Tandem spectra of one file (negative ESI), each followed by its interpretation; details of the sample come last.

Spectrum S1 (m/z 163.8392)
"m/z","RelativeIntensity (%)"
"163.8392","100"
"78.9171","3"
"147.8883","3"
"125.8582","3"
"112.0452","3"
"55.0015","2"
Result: Reads as inorganic or metal-containing ion. Confidence 0.65. RT 29.7 min. Energy setting: 21.5.

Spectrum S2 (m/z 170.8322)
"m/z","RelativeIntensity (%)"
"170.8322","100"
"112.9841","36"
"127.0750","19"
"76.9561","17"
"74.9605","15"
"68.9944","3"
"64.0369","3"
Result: Reads as inorganic or metal-containing ion. Confidence 0.80. The spectrum may be mixed. RT 29.7 min. Energy setting: 21.5.

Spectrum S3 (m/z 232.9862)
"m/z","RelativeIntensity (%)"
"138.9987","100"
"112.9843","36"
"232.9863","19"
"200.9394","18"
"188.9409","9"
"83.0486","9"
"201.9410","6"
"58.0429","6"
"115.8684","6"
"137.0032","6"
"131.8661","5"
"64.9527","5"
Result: Reads as inorganic or metal-containing ion. This scan alone may not settle the call. Confidence 0.78. The spectrum may be mixed. RT 29.7 min. Energy setting: 21.5.

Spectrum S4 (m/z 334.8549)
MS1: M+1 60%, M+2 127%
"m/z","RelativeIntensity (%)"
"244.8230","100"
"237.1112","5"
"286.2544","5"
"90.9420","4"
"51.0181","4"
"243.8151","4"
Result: Reads as inorganic or metal-containing ion. This scan alone may not settle the call. Confidence 0.78. RT 29.7 min. Energy setting: 21.5.

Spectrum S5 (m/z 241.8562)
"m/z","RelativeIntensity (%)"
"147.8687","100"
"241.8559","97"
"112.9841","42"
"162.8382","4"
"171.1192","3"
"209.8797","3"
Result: Reads as inorganic or metal-containing ion. This scan alone may not settle the call. Confidence 0.78. RT 29.7 min. Energy setting: 21.5.

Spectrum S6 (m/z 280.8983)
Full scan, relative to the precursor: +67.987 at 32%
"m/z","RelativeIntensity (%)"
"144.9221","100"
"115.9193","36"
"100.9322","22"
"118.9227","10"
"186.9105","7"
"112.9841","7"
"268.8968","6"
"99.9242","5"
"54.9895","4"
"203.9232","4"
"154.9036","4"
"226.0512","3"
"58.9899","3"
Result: Reads as inorganic or metal-containing ion. Confidence 0.80. RT 29.7 min. Energy setting: 21.5.

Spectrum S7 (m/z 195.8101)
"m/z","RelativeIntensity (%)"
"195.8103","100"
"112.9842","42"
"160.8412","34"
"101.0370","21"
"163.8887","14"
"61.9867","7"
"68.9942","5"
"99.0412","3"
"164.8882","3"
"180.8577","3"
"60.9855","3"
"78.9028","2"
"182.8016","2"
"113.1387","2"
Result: Reads as inorganic or metal-containing ion. Confidence 0.80. RT 29.7 min. Energy setting: 21.5.

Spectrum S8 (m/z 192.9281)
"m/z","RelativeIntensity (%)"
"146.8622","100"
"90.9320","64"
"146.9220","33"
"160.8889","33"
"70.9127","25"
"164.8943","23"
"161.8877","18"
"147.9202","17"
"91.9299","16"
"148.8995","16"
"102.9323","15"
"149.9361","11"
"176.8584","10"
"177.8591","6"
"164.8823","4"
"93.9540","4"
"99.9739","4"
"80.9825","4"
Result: Reads as inorganic or metal-containing ion. Confidence 0.80. The spectrum may be mixed. RT 29.7 min. Energy setting: 21.5.

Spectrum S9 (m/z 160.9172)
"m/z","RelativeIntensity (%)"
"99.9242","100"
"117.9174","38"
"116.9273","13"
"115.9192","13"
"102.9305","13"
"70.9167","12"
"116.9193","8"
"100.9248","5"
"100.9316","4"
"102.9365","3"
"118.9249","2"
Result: Reads as inorganic or metal-containing ion. Confidence 0.80. The spectrum may be mixed. RT 29.7 min. Energy setting: 21.5.

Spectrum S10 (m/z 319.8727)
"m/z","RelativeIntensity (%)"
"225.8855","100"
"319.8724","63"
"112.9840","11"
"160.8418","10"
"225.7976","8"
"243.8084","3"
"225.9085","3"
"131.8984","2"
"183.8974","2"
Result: Reads as inorganic or metal-containing ion. Confidence 0.80. RT 29.7 min. Energy setting: 21.5.

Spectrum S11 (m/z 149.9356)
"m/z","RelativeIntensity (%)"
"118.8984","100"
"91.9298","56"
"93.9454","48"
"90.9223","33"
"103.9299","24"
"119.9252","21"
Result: Reads as inorganic or metal-containing ion. Confidence 0.80. RT 29.7 min. Energy setting: 21.5.

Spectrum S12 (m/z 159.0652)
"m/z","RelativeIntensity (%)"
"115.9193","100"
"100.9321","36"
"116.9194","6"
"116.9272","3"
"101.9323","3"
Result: Reads as inorganic or metal-containing ion. Confidence 0.80. The spectrum may be mixed. RT 29.7 min. Energy setting: 21.5.

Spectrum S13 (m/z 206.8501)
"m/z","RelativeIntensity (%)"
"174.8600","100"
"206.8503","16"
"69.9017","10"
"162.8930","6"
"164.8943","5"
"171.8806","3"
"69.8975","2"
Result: Reads as inorganic or metal-containing ion. Confidence 0.80. RT 29.7 min. Energy setting: 21.5.

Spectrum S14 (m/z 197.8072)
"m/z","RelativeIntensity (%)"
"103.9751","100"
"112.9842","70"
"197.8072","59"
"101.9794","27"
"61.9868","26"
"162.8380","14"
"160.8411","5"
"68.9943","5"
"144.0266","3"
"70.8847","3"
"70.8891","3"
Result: Reads as inorganic or metal-containing ion. Confidence 0.80. The spectrum may be mixed. RT 29.7 min. Energy setting: 21.5.

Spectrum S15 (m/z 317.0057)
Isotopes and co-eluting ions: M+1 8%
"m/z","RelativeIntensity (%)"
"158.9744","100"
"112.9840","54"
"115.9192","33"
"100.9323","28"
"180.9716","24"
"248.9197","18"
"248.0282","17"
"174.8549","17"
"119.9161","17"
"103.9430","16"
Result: Reads as inorganic or metal-containing ion. Confidence 0.80. RT 29.7 min. Energy setting: 21.5.

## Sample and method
Organism or sample type: Solanum lycopersicum
Instrument: Thermo Q Exactive Plus Orbitrap
Study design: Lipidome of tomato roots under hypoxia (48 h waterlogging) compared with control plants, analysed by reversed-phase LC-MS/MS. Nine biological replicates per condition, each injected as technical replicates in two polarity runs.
Sample: method: C30 reversed phase, negative mode; extract: isopropanol/chloroform/methanol lipid extraction; material: roots; treatment: control (no waterlogging); strain: Moneymaker
Study: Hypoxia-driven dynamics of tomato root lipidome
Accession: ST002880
